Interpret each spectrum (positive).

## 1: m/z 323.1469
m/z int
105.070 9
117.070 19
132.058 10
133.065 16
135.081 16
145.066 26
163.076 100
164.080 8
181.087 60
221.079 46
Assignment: Likely formula C15H24O6 ([M+Na]+, ion C15H24NaO6+). Eluted at 245 s.
Structure candidates for C15H24O6 [M+Na]+, most likely first: CC(C)CC(=O)OC1OC=C(CO)C2CC(O)C(CO)C12 0.48 | CC(C)CC(=O)OC1OC=C(CO)C2CCC(O)(CO)C12 (in silico) 0.03 | not listed 0.49
Annotated peaks: 105.070: C8H9+ | 117.070: C9H9+ | 133.065: C9H9O+ | 135.081: C9H11O+ | 145.066: C10H9O+ | 163.076: C10H11O2+ | 181.087: C10H13O3+ | 221.079: C10H14NaO4+

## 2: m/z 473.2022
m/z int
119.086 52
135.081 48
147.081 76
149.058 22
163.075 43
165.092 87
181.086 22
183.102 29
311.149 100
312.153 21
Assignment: Tentative composition C22H33O11+. Eluted at 248 s.
Annotated peaks: 119.086: C9H11+ | 135.081: C9H11O+ | 147.081: C10H11O+ | 163.075: C10H11O2+ | 165.092: C10H13O2+ | 181.086: C10H13O3+ | 183.102: C10H15O3+ | 311.149: C16H23O6+

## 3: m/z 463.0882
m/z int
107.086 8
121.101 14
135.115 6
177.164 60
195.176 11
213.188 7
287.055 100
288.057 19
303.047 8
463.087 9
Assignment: Likely Luteolin 7-glucuronide, O=C(O)C1OC(Oc2cc(O)c3c(=O)cc(-c4ccc(O)c(O)c4)oc3c2)C(O)C(O)C1O or a close isomer (C21H18O12, [M+H]+). Likely class: Flavonoids. Eluted at 253 s.
Structure candidates, most likely first: Scutellarein-7-glucuronide, O=C(O)C1OC(Oc2cc3oc(-c4ccc(O)cc4)cc(=O)c3c(O)c2O)C(O)C(O)C1O as [M+H]+ 0.30 | O=C(O)C1OC(Oc2cc3c(O)cc(O)cc3[o+]c2-c2ccc(O)c(O)c2)C(O)C(O)C1O as [M]+ 0.04 | Luteolin 7-glucuronide, O=C(O)C1OC(Oc2cc(O)c3c(=O)cc(-c4ccc(O)c(O)c4)oc3c2)C(O)C(O)C1O as [M+H]+ 0.04 | Isoscutellarein 8-o-glucuronide, O=C(O)C1OC(Oc2c(O)cc(O)c3c(=O)cc(-c4ccc(O)cc4)oc23)C(O)C(O)C1O as [M+H]+ 0.03 | not listed 0.59
Annotated peaks: 107.086: C8H11+ | 121.101: C9H13+ | 287.055: C15H11O6+ | 463.087: C21H19O12+ (precursor)

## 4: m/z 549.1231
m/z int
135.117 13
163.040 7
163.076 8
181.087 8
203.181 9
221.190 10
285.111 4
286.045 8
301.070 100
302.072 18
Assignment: Tentative composition C25H25O14+. Eluted at 256 s.
Annotated peaks: 135.117: C10H15+ | 163.076: C10H11O2+ | 181.087: C10H13O3+ | 301.070: C16H13O6+

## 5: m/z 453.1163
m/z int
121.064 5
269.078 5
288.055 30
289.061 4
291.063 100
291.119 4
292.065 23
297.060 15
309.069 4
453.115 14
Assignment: [M+Na]+ of C22H22O9; a weak lead is Ononin, COc1ccc(-c2coc3cc(OC4OC(CO)C(O)C(O)C4O)ccc3c2=O)cc1 or something close to it. Eluted at 259 s.
Structure candidates for C22H22O9 [M+Na]+, most likely first: Ononin, COc1ccc(-c2coc3cc(OC4OC(CO)C(O)C(O)C4O)ccc3c2=O)cc1 0.48 | COc1ccc(-c2cc(=O)oc3cc(OC4OC(CO)C(O)C(O)C4O)ccc23)cc1 0.05 | not listed 0.47
Annotated peaks: 269.078: C14H14NaO4+ | 291.063: C16H12NaO4+ | 297.060: C13H13O8+ | 453.115: C22H22NaO9+ (precursor)

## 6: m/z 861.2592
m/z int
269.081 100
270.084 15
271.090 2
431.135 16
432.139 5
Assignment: Tentative composition C44H45O18+. Another ion of the same compound would help confirm this. Eluted at 260 s.
Annotated peaks: 269.081: C16H13O4+ | 431.135: C22H23O9+

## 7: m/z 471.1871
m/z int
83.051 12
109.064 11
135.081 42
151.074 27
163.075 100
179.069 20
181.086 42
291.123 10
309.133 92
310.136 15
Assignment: Tentative composition C22H31O11+. Eluted at 261 s.
Annotated peaks: 135.081: C9H11O+ | 163.075: C10H11O2+ | 181.086: C10H13O3+ | 291.123: C16H19O5+

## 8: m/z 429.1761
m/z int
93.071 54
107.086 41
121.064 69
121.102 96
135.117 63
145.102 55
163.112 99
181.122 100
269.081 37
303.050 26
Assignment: Likely formula C20H28O10 ([M+H]+, ion C20H29O10+). Eluted at 267 s.
Annotated peaks: 93.071: C7H9+ | 107.086: C8H11+ | 121.064: C8H9O+ | 121.102: C9H13+ | 135.117: C10H15+ | 145.102: C11H13+ | 163.112: C11H15O+ | 181.122: C11H17O2+

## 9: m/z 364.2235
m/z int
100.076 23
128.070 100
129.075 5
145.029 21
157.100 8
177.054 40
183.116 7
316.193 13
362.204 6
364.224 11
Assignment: Tentative composition C19H30N3O4+. Eluted at 271 s.
Annotated peaks: 100.076: C5H10NO+ | 128.070: C6H10NO2+ | 145.029: C9H5O2+ | 177.054: C8H7N3O2+• | 183.116: C14H15+ | 364.224: C19H30N3O4+ (precursor)

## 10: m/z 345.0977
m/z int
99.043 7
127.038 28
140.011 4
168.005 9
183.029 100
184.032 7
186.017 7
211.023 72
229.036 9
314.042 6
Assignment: Likely formula C18H16O7 ([M+H]+, ion C18H17O7+). Eluted at 271 s.
Annotated peaks: 99.043: C5H7O2+ | 127.038: C6H7O3+ | 183.029: C8H7O5+

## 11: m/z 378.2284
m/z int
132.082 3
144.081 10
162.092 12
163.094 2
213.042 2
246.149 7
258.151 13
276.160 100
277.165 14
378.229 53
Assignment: By mass alone: 144.081 C10H10N+. Tentative formulas, best first: C21H32NO5+, score 0.48. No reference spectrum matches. Eluted at 272 s.

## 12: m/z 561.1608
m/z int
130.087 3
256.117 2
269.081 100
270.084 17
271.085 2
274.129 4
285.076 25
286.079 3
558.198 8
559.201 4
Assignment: Likely formula C27H28O13 ([M+H]+, ion C27H29O13+). Likely class: Isoflavonoids. Eluted at 272 s.
Annotated peaks: 269.081: C16H13O4+ | 285.076: C16H13O5+

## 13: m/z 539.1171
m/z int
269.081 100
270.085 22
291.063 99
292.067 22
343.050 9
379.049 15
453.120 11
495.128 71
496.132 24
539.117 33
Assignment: [M+Na]+ of C25H24O12; a weak lead is 6'-Malonyl Ononin, COc1ccc(-c2coc3cc(OC4OC(COC(=O)CC(=O)O)C(O)C(O)C4O)ccc3c2=O)cc1 or something close to it. Likely class: Isoflavonoids. Eluted at 277 s.
Structure candidates for C25H24O12 [M+Na]+, most likely first: 6'-Malonyl Ononin, COc1ccc(-c2coc3cc(OC4OC(COC(=O)CC(=O)O)C(O)C(O)C4O)ccc3c2=O)cc1 0.60 | Cc1ccc(-c2coc3cc(OC4OC(COC(=O)CC(=O)O)C(O)C(O)C4O)cc(O)c3c2=O)cc1 0.05 | COc1ccc2c(=O)c(-c3ccc(OC4OC(COC(=O)CC(=O)O)C(O)C(O)C4O)cc3)coc2c1 (in silico) 0.03 | not listed 0.32
Annotated peaks: 269.081: C16H13O4+ | 291.063: C16H12NaO4+ | 453.120: C24H21O9+ | 495.128: C24H24NaO10+ | 539.117: C25H24NaO12+ (precursor)

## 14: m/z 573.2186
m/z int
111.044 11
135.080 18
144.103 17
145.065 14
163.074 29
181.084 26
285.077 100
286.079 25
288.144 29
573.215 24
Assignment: By mass alone: 135.080 C9H11O+, 111.044 C6H7O2+. No formula scored well. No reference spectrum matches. Eluted at 280 s.

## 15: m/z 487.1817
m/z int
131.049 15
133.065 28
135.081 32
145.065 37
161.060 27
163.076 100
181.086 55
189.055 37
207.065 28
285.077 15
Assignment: Likely formula C22H30O12 ([M+H]+, ion C22H31O12+). Eluted at 283 s.
Annotated peaks: 131.049: C9H7O+ | 133.065: C9H9O+ | 135.081: C9H11O+ | 145.065: C10H9O+ | 161.060: C10H9O2+ | 163.076: C10H11O2+ | 181.086: C10H13O3+ | 189.055: C11H9O3+ | 207.065: C11H11O4+

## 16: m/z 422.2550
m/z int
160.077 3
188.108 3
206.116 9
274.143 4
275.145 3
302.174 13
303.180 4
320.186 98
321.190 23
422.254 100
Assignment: Tentative composition C23H36NO6+. Eluted at 288 s.
Annotated peaks: 320.186: C18H26NO4+ | 422.254: C23H36NO6+ (precursor)

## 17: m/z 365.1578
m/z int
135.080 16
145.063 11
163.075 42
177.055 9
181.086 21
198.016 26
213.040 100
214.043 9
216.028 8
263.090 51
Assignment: By mass alone: 135.080 C9H11O+. Tentative formulas, best first: C17H26NaO7+, score 0.08. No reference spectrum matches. Eluted at 290 s.

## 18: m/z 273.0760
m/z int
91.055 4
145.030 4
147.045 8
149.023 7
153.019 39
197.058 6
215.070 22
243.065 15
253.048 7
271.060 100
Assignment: Likely formula C15H12O5 ([M+H]+, ion C15H13O5+). Eluted at 292 s.

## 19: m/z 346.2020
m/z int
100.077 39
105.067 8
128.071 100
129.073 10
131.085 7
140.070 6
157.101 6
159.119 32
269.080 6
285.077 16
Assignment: Tentative composition C20H28NO4+. Eluted at 294 s.
Annotated peaks: 128.071: C6H10NO2+ | 131.085: C10H11+ | 157.101: C12H13+

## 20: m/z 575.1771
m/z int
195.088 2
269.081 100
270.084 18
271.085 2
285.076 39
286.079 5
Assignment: Tentative composition C28H31O13+. Eluted at 296 s.
Annotated peaks: 269.081: C16H13O4+ | 285.076: C16H13O5+

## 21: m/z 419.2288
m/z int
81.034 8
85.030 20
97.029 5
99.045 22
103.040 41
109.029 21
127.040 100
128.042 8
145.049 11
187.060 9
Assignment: Tentative composition C20H35O9+. Eluted at 299 s.
Structure candidates for C20H36O10 [M+H-H2O]+, most likely first: CCCCCC(CC)OC1OC(COC(=O)CC(C)(O)CC(=O)O)C(O)C(O)C1O 0.24 | not listed 0.76
Annotated peaks: 81.034: C5H5O+ | 97.029: C5H5O2+ | 99.045: C5H7O2+ | 109.029: C6H5O2+ | 127.040: C6H7O3+ | 145.049: C6H9O4+ | 187.060: C8H11O5+

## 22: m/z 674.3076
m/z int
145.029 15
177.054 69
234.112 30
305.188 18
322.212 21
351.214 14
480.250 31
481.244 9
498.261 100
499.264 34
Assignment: [M+H]+ of C37H43N3O9; best candidate, uncertain: N(1),N(5),N(10)-triferuloyl spermidine, COc1cc(C=CC(=O)NCCCCN(CCCNC(=O)C=Cc2ccc(O)c(OC)c2)C(=O)C=Cc2ccc(O)c(OC)c2)ccc1O. Likely class: Cinnamic acids and derivatives. Eluted at 302 s.
Structure candidates for C37H43N3O9 [M+H]+, most likely first: N(1),N(5),N(10)-triferuloyl spermidine, COc1cc(C=CC(=O)NCCCCN(CCCNC(=O)C=Cc2ccc(O)c(OC)c2)C(=O)C=Cc2ccc(O)c(OC)c2)ccc1O 0.52 | COc1cc(C=CC(=O)C(CCCNCCCN)N(C(=O)C=Cc2ccc(O)c(OC)c2)C(=O)C=Cc2ccc(O)c(OC)c2)ccc1O 0.04 | not listed 0.44
Annotated peaks: 145.029: C9H5O2+ | 177.054: C8H7N3O2+• | 234.112: C13H16NO3+ | 322.212: C17H28N3O3+ | 351.214: C15H31N2O7+ | 480.250: C27H34N3O5+ | 481.244: C25H37O9+ | 498.261: C27H36N3O6+

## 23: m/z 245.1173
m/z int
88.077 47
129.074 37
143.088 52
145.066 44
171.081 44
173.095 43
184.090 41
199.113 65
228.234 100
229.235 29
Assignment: Tentative composition C15H17O3+. Eluted at 304 s.

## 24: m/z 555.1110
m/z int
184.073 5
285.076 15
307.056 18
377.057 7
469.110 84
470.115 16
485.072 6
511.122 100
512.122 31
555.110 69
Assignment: Likely Maackiain-3-O-glucosyl-6''-O-malonate, O=C(O)CC(=O)OCC1OC(Oc2ccc3c(c2)OCC2c4cc5c(cc4OC32)OCO5)C(O)C(O)C1O or a close isomer (C25H24O13, [M+Na]+). Eluted at 305 s.
Structure candidates for C25H24O13 [M+Na]+, most likely first: Maackiain-3-O-glucosyl-6''-O-malonate, O=C(O)CC(=O)OCC1OC(Oc2ccc3c(c2)OCC2c4cc5c(cc4OC32)OCO5)C(O)C(O)C1O 0.48 | COc1ccc(-c2cc(=O)c3c(O)cc(OC4OC(COC(=O)CC(=O)O)C(O)C(O)C4O)cc3o2)cc1 0.15 | Biochanin A 7-(6-malonylglucoside), COc1ccc(-c2coc3cc(OC4OC(COC(=O)CC(=O)O)C(O)C(O)C4O)cc(O)c3c2=O)cc1 0.13 | not listed 0.24
Annotated peaks: 285.076: C16H13O5+ | 469.110: C22H22NaO10+ | 485.072: C23H17O12+ | 511.122: C24H24NaO11+ | 555.110: C25H24NaO13+ (precursor)

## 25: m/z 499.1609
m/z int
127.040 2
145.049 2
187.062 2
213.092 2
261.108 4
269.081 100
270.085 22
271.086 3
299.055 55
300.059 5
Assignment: Tentative composition C26H27O10+. Eluted at 309 s.
Structure candidates for C26H26O10 [M+H]+, most likely first: CC=CC(=O)OCC1OC(Oc2ccc3c(=O)c(-c4ccc(OC)cc4)coc3c2)C(O)C(O)C1O 0.48 | not listed 0.52
Annotated peaks: 269.081: C16H13O4+ | 299.055: C16H11O6+

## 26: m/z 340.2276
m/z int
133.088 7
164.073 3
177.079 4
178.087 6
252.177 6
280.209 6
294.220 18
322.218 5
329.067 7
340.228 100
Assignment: Tentative composition C22H30NO2+. Eluted at 315 s.

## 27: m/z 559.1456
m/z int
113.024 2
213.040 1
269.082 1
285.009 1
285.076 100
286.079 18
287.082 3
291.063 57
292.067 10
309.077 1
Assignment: Tentative composition C27H27O13+. Eluted at 315 s.
Annotated peaks: 285.076: C16H13O5+

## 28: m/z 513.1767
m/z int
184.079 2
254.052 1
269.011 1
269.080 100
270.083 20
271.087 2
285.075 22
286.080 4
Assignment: No formula scored well. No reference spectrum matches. Eluted at 335 s.

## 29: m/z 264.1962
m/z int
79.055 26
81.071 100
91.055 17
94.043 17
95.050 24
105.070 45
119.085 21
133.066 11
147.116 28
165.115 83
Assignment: The ion is C16H26NO2+. Eluted at 350 s.
Annotated peaks: 79.055: C6H7+ | 91.055: C7H7+ | 95.050: C6H7O+ | 105.070: C8H9+ | 119.085: C9H11+ | 133.066: C9H9O+ | 165.115: C10H15NO+•

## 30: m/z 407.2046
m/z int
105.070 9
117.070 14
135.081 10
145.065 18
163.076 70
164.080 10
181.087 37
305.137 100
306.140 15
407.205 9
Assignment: Likely formula C20H32O7 ([M+Na]+, ion C20H32NaO7+). Eluted at 355 s.
Annotated peaks: 105.070: C8H9+ | 117.070: C9H9+ | 135.081: C9H11O+ | 145.065: C10H9O+ | 163.076: C10H11O2+ | 181.087: C10H13O3+ | 305.137: C15H22NaO5+ | 407.205: C20H32NaO7+ (precursor)

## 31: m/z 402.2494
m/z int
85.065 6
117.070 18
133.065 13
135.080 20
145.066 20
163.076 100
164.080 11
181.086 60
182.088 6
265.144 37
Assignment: Tentative composition C20H36NO7+. Eluted at 356 s.
Annotated peaks: 85.065: C5H9O+ | 117.070: C9H9+ | 133.065: C9H9O+ | 135.080: C9H11O+ | 145.066: C10H9O+ | 163.076: C10H11O2+ | 181.086: C10H13O3+

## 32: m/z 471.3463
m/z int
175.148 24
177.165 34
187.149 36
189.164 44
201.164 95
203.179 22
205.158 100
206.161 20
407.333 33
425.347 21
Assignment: Likely formula C30H46O4 ([M+H]+, ion C30H47O4+). Likely class: Prenol lipids. Eluted at 358 s.
Structure candidates, most likely first: CC1(C)CCC2(C(=O)O)CCC3(C)C(=CCC4C5(C)CCC(=O)C(C)(CO)C5CCC43C)C2C1 as [M+H]+ 0.08 | C=C(C)C1CCC2(C(=O)O)CCC3(C)C(CCC4C5(C)CCC(=O)C(C)(C)C5C(O)CC43C)C12 as [M+H]+ 0.07 | Asiatic Acid, CC1CCC2(C(=O)O)CCC3(C)C(=CCC4C5(C)CC(O)C(O)C(C)(CO)C5CCC43C)C2C1C as [M+H-H2O]+ 0.03 | not listed 0.82
Annotated peaks: 175.148: C13H19+ | 177.165: C13H21+ | 187.149: C14H19+ | 189.164: C14H21+ | 201.164: C15H21+

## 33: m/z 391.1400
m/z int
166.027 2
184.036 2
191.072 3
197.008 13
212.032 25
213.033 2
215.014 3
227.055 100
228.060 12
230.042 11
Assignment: Likely formula C20H22O8 ([M+H]+, ion C20H23O8+). Eluted at 361 s.
Annotated peaks: 197.008: C8H5O6+ | 212.032: C9H8O6+• | 227.055: C10H11O6+ | 230.042: C9H10O7+•

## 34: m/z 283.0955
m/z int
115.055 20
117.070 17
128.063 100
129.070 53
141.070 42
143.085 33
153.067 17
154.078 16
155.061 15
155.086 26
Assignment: By mass alone: 155.086 C12H11+, 143.085 C11H11+, 141.070 C11H9+, 129.070 C10H9+, 117.070 C9H9+. Tentative formulas, best first: C12H16ClN4O2+, score 0.11. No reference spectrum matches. Eluted at 369 s.

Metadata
Source given for the study: food fermentation metagenome
MS platform: maXis
Study design: Global FoodOmics study of food samples including chocolate, tea, egg, dairy and others from a plate of fermented or ethanol-extracted foods. Runs are different food items analysed by LC-MS/MS, plus solvent blanks and standards. The design is a survey of food types rather than a treatment comparison.
Food item: relief tonics
Material: plant
Extract: ethanol
Method: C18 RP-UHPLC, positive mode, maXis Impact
Title: GFOP - Food - Plate6 chocolate tea egg
Repository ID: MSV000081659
